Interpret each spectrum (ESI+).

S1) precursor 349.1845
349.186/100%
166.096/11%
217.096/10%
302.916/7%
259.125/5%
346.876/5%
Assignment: The ion is C14H30NaO8+. Another ion of the same compound would help confirm this. tR 140 s.

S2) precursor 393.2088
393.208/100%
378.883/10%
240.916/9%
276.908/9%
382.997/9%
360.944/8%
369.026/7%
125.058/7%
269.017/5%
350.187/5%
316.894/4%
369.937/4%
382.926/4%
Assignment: The ion is C16H34NaO9+. Another ion of the same compound would help confirm this. tR 144 s.

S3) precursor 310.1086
310.109/100% <precursor>
282.077/21% <C16H12NO4+ (C2H4 lost)>
182.058/17% <C12H8NO+>
238.087/15% <C15H12NO2+ (C3H4O2 lost)>
210.059/8%
251.972/8%
249.058/5%
210.092/5% <C14H12NO+>
308.097/5%
186.077/5%
89.060/5%
284.078/5%
217.056/4%
239.088/4%
252.983/4%
211.056/3%
Assignment: Tentative composition C18H16NO4+. Confidence 0.58. tR 145 s.

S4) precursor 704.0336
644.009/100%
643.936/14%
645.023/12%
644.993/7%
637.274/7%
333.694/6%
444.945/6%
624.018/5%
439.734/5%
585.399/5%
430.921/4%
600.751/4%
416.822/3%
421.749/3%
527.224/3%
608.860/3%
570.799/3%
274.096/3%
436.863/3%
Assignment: Formula candidates: C18H21ClF2N3O22+ (59% of fragment height). Top candidate: [M+H]+ of C18H20ClF2N3O22. Mass differences fit C2H4O2 to 644.009. tR 152 s.

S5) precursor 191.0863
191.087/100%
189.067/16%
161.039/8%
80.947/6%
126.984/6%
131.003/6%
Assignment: Tentative composition C15H11+. Possibly formed in the source. tR 199 s.

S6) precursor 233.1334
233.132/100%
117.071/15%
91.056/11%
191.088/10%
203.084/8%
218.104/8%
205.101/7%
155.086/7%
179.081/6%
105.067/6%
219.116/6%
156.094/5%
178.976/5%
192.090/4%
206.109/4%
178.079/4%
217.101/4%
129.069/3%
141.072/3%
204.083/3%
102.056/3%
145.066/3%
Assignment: The ion is C18H17+. A better scan would help confirm this. tR 201 s.

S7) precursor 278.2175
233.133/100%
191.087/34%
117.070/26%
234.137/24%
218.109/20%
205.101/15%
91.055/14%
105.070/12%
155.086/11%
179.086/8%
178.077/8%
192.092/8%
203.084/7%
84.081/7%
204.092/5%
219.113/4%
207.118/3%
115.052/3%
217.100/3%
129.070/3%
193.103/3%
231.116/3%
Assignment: Unassigned. tR 202 s.

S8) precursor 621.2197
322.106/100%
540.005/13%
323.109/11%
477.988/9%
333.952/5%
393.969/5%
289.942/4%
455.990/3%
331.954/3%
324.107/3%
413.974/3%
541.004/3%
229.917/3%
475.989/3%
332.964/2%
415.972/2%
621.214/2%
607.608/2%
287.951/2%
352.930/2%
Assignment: Ion C34H34N2NaO8+, likely [2M+Na]+ of C17H17NO4; structure open. Another ion of the same compound would help confirm this. Confidence 0.85. tR 224 s.

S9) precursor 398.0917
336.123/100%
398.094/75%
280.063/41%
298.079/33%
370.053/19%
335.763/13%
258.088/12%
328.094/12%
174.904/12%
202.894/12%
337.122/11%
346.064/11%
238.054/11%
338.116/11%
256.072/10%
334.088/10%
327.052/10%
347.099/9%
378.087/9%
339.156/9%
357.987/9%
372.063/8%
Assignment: Formula candidates: C17H21ClN3O4S+ (65% of fragment height). tR 239 s.

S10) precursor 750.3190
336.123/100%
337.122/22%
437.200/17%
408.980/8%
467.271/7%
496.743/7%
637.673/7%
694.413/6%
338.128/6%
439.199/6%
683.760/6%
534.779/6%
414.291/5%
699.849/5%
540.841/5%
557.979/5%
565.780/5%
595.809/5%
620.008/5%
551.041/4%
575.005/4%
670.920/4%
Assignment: Formula candidates: C33H52NO18+ (53% of fragment height). tR 240 s.

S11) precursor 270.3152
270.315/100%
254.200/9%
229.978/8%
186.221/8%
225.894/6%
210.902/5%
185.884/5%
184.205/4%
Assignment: The ion is C18H40N+. tR 244 s.

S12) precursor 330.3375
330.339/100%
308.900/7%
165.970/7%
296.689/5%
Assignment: Tentative composition C20H44NO2+. tR 263 s.

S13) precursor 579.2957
301.144/100% <C18H21O4+>
302.153/29%
511.032/16%
577.416/14%
403.670/13%
393.832/12%
537.477/12%
483.732/12%
458.667/11%
305.216/10%
411.730/10%
416.748/9%
473.050/9%
346.818/9%
425.791/9%
477.522/9%
502.775/9%
374.822/8%
394.959/8%
279.220/8%
284.808/8%
365.783/8%
Assignment: Tentative composition C32H44NaO8+. A better scan would help confirm this. Confidence 0.84. tR 282 s.

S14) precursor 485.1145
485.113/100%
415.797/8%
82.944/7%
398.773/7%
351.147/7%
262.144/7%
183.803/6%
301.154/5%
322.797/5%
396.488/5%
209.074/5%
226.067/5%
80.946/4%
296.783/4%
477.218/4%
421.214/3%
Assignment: Tentative composition C23H21F3N2NaO3S+. Another ion of the same compound would help confirm this. tR 304 s.

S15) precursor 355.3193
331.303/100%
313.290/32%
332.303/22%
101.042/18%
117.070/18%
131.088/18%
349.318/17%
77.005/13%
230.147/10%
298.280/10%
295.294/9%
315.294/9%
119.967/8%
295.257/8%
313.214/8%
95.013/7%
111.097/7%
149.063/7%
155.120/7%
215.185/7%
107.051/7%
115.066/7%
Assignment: Tentative composition C22H43O3+. Another ion of the same compound would help confirm this. Some main peaks are unassigned, so the spectrum may be mixed. tR 306 s.

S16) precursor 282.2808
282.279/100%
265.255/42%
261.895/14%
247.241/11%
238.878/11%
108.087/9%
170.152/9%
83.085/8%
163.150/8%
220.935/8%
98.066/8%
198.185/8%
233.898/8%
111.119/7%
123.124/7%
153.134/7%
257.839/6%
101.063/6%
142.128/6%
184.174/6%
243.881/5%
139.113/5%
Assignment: Tentative composition C18H36NO+. tR 313 s.

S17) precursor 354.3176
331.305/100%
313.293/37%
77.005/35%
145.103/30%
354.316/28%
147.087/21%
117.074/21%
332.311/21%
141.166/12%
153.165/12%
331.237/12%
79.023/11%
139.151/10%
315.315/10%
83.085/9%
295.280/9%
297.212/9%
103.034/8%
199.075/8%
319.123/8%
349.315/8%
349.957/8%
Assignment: Unassigned. tR 316 s.

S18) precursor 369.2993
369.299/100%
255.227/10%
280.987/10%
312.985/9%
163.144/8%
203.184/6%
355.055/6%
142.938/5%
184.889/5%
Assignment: Tentative composition C20H42NaO4+. Another ion of the same compound would help confirm this. tR 319 s.

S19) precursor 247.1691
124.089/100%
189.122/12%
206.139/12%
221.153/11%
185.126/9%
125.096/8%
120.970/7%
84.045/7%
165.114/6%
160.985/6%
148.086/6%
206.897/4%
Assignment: Tentative composition C12H19N6+. A better scan would help confirm this. Some main peaks are unassigned, so the spectrum may be mixed. tR 330 s.

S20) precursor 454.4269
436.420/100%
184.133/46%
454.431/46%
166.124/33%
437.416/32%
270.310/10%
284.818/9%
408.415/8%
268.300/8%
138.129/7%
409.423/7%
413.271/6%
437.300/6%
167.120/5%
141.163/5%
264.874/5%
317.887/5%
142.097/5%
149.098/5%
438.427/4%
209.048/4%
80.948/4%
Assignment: Tentative composition C28H56NO3+. A better scan would help confirm this. tR 352 s.

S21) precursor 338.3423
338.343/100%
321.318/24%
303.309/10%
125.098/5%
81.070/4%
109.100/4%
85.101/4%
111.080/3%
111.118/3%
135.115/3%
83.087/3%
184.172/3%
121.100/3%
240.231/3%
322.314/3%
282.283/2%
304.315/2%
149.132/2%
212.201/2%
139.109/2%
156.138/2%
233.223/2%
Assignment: Tentative composition C22H44NO+. tR 355 s.

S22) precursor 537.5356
282.281/100% <C18H36NO+>
537.536/85% <precursor>
299.307/45% <C18H39N2O+>
281.294/31% <C18H37N2+>
283.283/22%
300.307/15%
284.300/4%
534.389/4%
284.285/3%
184.895/3%
365.165/3%
81.062/2%
295.700/2%
251.048/2%
261.869/2%
231.005/2%
299.246/2%
322.780/2%
Assignment: [M+H]+ of C34H68N2O2; a weak lead is N-[2-(hexadecanoylamino)ethyl]hexadecanamide, CCCCCCCCCCCCCCCC(=O)NCCNC(=O)CCCCCCCCCCCCCCC or something close to it. Class: Fatty Acyls. Confidence 0.65. tR 361 s.
Possible structures for C34H68N2O2 [M+H]+ (probability): N-[2-(hexadecanoylamino)ethyl]hexadecanamide, CCCCCCCCCCCCCCCC(=O)NCCNC(=O)CCCCCCCCCCCCCCC 0.65 | something else 0.35

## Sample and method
Organism or sample type: Homo sapiens
Mass spectrometer: maXis
Run type: standard
Dataset: DrugMetabolism
Keywords: fecal, urine, skin, healthy subjects, drug metabolism
